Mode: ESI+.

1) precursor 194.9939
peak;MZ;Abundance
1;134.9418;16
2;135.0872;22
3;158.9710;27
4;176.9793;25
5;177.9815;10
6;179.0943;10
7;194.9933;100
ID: Reads as inorganic or metal-containing ion. A better scan would help confirm this. Confidence 0.78. Elutes at 209 s.

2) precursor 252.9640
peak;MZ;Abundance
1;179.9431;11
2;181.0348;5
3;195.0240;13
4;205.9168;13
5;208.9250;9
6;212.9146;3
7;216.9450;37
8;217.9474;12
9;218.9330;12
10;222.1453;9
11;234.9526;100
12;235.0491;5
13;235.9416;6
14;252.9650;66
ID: Reads as inorganic or metal-containing ion. A better scan would help confirm this. Confidence 0.78. Elutes at 202 s.

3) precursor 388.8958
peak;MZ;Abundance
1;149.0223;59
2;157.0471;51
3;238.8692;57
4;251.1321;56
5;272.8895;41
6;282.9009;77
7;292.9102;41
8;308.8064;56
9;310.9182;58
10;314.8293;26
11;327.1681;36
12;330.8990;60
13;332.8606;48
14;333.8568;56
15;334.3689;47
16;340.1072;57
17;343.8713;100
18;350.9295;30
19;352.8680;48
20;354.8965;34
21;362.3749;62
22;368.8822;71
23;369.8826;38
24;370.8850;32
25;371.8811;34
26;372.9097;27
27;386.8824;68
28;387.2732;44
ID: Losses from the precursor: H2O to 370.8850, CH3NO to 343.8713. Elutes at 217 s.

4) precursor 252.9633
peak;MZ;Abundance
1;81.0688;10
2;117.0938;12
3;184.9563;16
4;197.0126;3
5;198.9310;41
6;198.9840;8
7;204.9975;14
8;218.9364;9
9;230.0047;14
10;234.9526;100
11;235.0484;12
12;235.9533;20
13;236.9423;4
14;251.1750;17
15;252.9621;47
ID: Reads as inorganic or metal-containing ion. A better scan would help confirm this. Confidence 0.78. Elutes at 199 s.

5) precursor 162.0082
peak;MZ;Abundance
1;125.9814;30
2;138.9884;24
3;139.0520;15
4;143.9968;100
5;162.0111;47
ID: Reads as inorganic or metal-containing ion. A better scan would help confirm this. Confidence 0.75. Elutes at 212 s.

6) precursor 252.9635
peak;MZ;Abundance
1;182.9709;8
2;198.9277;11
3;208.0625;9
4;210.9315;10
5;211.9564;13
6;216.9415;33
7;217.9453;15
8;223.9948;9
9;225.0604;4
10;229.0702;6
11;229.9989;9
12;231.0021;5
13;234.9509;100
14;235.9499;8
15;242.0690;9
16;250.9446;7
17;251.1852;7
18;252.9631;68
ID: Reads as inorganic or metal-containing ion. Confidence 0.80. Elutes at 218 s.

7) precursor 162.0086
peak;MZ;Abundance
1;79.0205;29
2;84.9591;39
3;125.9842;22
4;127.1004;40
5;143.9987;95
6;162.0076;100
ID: Reads as inorganic or metal-containing ion. A better scan would help confirm this. Confidence 0.70. Elutes at 208 s.

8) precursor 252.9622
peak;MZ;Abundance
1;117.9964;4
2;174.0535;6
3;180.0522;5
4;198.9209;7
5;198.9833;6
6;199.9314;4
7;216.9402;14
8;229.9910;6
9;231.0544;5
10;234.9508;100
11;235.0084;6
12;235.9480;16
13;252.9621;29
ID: Reads as inorganic or metal-containing ion. Confidence 0.80. Elutes at 201 s.

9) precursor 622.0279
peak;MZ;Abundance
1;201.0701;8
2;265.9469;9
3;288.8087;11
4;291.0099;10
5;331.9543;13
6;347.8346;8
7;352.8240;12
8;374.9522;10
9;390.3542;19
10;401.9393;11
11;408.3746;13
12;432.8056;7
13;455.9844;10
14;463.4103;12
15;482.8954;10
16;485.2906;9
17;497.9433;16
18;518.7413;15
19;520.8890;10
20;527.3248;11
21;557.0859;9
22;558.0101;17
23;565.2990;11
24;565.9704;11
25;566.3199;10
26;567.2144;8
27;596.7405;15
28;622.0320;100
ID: Losses from the precursor: C4H8 to 565.9704, CH2O2 + H2O to 558.0101. Elutes at 215 s.

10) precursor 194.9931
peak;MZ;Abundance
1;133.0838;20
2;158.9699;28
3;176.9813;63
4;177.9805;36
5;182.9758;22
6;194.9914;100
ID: Reads as inorganic or metal-containing ion. Confidence 0.80. Elutes at 203 s.

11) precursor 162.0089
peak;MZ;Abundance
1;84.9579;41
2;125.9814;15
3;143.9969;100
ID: Reads as metal adduct ion. Confidence 0.53. Elutes at 213 s.

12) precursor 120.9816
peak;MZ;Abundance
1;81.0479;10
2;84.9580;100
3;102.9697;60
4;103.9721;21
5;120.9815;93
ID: Reads as inorganic or metal-containing ion. A better scan would help confirm this. Confidence 0.78. Elutes at 221 s.

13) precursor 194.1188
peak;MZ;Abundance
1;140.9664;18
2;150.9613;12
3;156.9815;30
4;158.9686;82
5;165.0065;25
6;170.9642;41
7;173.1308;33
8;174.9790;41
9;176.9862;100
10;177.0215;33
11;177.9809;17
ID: Best ion formula, uncertain: C11H16NO2+. A better scan would help confirm this. Some main peaks are unassigned, so the spectrum may be mixed. Elutes at 219 s.

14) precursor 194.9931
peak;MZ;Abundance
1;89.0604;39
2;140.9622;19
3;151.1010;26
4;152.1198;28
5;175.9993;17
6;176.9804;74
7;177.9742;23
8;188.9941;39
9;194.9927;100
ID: Reads as inorganic or metal-containing ion. A better scan would help confirm this. Confidence 0.78. Elutes at 214 s.

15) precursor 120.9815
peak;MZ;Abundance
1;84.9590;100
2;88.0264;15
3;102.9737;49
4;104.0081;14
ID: Reads as inorganic or metal-containing ion. A better scan would help confirm this. Confidence 0.78. Elutes at 219 s.

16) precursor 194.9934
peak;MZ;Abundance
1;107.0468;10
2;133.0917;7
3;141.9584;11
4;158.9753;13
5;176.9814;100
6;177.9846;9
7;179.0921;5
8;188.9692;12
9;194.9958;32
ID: Reads as inorganic or metal-containing ion. A better scan would help confirm this. Confidence 0.75. Elutes at 219 s.

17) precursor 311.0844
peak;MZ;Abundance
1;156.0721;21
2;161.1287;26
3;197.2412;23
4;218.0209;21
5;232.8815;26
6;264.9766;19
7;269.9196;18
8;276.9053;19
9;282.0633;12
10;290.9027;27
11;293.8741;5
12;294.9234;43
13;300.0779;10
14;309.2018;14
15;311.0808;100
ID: Best ion formula, uncertain: C12H15N4O4S+. A better scan would help confirm this. Some main peaks are unassigned, so the spectrum may be mixed. Elutes at 209 s.

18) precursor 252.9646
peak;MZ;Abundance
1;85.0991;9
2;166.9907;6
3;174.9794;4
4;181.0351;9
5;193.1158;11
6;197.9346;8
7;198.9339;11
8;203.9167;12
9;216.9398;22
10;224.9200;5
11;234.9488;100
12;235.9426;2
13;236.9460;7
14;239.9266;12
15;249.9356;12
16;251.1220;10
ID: Reads as inorganic or metal-containing ion. Confidence 0.80. Elutes at 204 s.

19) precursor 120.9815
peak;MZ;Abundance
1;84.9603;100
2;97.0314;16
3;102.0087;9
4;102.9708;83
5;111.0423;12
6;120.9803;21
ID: Reads as inorganic or metal-containing ion. A better scan would help confirm this. Confidence 0.76. Elutes at 203 s.

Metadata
Organism or sample type: Homo sapiens
Instrument: maXis
Study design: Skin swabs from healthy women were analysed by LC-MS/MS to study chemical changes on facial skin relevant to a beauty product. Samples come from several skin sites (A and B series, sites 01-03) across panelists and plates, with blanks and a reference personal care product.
Extract: ethanol-water 1:1
Material: facial skin swab
Clinical group: healthy
Method: C18 reverse phase, ESI positive, maXis
Project: Shiseido skin samples
Tags: skin, beauty products
Repository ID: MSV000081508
